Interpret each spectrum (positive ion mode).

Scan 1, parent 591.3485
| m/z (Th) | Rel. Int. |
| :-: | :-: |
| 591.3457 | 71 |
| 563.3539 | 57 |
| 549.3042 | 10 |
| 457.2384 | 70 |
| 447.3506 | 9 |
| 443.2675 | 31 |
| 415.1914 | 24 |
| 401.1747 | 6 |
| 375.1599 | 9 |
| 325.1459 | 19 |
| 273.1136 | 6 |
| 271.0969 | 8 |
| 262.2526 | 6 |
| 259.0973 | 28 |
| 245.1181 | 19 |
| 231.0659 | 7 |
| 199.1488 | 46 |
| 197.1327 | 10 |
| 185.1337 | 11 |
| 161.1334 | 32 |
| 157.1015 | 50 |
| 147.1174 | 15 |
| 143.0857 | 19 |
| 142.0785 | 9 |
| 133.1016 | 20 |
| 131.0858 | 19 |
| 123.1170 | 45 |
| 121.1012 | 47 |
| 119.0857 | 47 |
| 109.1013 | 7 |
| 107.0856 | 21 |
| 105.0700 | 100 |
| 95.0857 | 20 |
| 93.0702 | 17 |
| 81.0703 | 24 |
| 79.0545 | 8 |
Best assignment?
Neutral losses: CO to 563.3539. Tentative formulas, best first: C40H47O4+ (92% of fragment height); C28H51N2O11+ (100% of fragment height). If right, neutral C40H46O4, [M+H]+. If C40H47O4+: fragment formulas: 563.3539 C39H47O3+, 457.2384 C30H33O4+, 415.1914 C27H27O4+, 401.1747 C26H25O4+, 375.1599 C24H23O4+, 273.1136 C16H17O4+, 271.0969 C16H15O4+, 259.0973 C15H15O4+, 245.1181 C15H17O3+, 231.0659 C13H11O4+, 199.1488 C15H19+, 197.1327 C15H17+, 185.1337 C14H17+, 161.1334 C12H17+, 157.1015 C12H13+, 147.1174 C11H15+, 143.0857 C11H11+, 133.1016 C10H13+, 131.0858 C10H11+, 123.1170 C9H15+, 121.1012 C9H13+, 119.0857 C9H11+, 109.1013 C8H13+, 107.0856 C8H11+, 105.0700 C8H9+, 95.0857 C7H11+, 93.0702 C7H9+, 81.0703 C6H9+, 79.0545 C6H7+. Elutes at 862 s.

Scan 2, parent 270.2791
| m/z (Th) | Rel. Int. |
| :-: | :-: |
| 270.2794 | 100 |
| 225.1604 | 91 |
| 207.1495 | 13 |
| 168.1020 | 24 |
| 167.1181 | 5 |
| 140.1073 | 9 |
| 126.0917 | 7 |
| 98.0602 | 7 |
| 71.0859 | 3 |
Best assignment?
No annotation. Elutes at 864 s.

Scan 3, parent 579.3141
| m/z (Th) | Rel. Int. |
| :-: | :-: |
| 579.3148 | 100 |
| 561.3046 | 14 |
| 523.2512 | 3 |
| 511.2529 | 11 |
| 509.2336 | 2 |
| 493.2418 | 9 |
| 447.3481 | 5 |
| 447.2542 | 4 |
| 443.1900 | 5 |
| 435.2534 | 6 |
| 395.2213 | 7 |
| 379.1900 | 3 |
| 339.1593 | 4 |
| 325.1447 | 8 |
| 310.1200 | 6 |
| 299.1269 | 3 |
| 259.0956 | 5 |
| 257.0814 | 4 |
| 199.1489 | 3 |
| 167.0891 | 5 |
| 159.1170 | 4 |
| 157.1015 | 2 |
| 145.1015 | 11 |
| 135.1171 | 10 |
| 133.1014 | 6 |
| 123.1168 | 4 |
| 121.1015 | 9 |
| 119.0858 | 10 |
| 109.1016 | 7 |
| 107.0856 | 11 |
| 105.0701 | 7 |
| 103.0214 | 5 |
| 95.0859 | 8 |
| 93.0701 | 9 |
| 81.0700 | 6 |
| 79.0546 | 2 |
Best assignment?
Neutral losses: H2O to 561.3046, C4H8 to 523.2512, C5H8 to 511.2529. Fragments with one fitting formula: 159.1170 C12H15+, 157.1015 C12H13+, 145.1015 C11H13+, 135.1171 C10H15+, 133.1014 C10H13+, 123.1168 C9H15+, 121.1015 C9H13+, 119.0858 C9H11+, 109.1016 C8H13+, 107.0856 C8H11+, 105.0701 C8H9+, 95.0859 C7H11+, 93.0701 C7H9+, 81.0700 C6H9+, 79.0546 C6H7+. Tentative formulas, best first: C35H47O5S+ (100% of fragment height). Elutes at 841 s.

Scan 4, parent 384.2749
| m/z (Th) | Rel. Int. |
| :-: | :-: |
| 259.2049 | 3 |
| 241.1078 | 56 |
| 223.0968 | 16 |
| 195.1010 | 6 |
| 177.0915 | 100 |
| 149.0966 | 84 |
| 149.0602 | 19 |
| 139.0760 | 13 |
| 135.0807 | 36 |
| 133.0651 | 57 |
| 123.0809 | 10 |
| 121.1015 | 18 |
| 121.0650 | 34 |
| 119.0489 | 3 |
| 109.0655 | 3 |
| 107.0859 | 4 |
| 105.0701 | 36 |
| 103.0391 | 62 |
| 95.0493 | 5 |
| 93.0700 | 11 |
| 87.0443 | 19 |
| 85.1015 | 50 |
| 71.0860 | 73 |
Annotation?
Likely formula C21H34O5 ([M+NH4]+, ion C21H38NO5+). (p = 0.90). Elutes at 842 s.
Assigned peaks: 71.0860 = C5H11+; 85.1015 = C6H13+; 87.0443 = C4H7O2+; 93.0700 = C7H9+; 95.0493 = C6H7O+; 103.0391 = C4H7O3+; 105.0701 = C8H9+; 121.0650 = C8H9O+; 121.1015 = C9H13+; 123.0809 = C8H11O+; 133.0651 = C9H9O+; 135.0807 = C9H11O+; 139.0760 = C8H11O2+; 149.0602 = C9H9O2+; 149.0966 = C10H13O+; 177.0915 = C11H13O2+; 195.1010 = C11H15O3+; 241.1078 = C12H17O5+

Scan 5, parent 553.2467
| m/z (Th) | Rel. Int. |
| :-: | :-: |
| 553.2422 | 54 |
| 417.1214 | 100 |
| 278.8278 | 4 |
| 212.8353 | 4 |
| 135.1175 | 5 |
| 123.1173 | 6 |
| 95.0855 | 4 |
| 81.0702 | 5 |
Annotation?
Tentative formulas, best first: C28H41O9S+ (82% of fragment height). If right, neutral C28H40O9S, [M+H]+. If C28H41O9S+: assigned ions: 417.1214 C18H25O9S+, 135.1175 C10H15+, 123.1173 C9H15+, 95.0855 C7H11+, 81.0702 C6H9+. Elutes at 856 s.

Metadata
Species named by the depositors: Solanum lycopersicum
MS platform: Q Exactive
Study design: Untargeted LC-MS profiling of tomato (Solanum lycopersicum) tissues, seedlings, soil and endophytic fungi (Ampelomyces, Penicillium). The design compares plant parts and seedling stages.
Material: soil
Extract: methanol-water (1:1)
Method: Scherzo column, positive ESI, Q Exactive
Data set: Tomato Endophyte Positive Mode
